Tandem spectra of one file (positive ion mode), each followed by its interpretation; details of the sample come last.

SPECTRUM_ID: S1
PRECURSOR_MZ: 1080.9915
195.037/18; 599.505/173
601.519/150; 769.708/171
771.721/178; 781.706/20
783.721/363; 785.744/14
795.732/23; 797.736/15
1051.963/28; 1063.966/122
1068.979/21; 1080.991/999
Tentative composition C70H130NO6+. RT 11.8 min.
Assigned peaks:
- 599.505 C39H67O4+
- 601.519 C39H69O4+
- 769.708 C51H93O4+
- 771.721 C51H95O4+
- 781.706 C52H93O4+
- 783.721 C52H95O4+
- 797.736 C53H97O4+
- 1051.963 C69H127O6+ (loss of CH3N)
- 1063.966 C70H127O6+ (loss of NH3)
- 1080.991 C70H130NO6+ (precursor)

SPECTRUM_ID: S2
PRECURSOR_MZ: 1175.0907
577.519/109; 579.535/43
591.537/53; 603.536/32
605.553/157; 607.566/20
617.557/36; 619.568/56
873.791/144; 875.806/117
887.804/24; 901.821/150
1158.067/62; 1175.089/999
Likely formula C74H140O8 ([M+NH4]+, ion C74H144NO8+). RT 11.8 min.

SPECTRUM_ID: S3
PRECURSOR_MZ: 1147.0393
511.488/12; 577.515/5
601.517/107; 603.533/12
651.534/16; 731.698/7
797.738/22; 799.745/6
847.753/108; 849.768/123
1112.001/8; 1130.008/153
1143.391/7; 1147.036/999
Tentative composition C75H136NO6+. RT 12.0 min.
Assigned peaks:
- 511.488 C36H63O+
- 651.534 C43H71O4+
- 797.738 C53H97O4+
- 847.753 C57H99O4+
- 849.768 C57H101O4+
- 1112.001 C75H131O5+ (loss of H2O + NH3)
- 1130.008 C75H133O6+ (loss of NH3)
- 1147.036 C75H136NO6+ (precursor)

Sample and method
Study organism: Homo sapiens/Rattus norvegicus
Study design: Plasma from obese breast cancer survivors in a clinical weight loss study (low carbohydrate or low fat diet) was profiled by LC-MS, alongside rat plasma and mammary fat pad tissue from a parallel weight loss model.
Method: QTOF positive mode
Data set: Metabolomics Workbench ST000661 - GNPS - CHOICE clinical weight loss study
MassIVE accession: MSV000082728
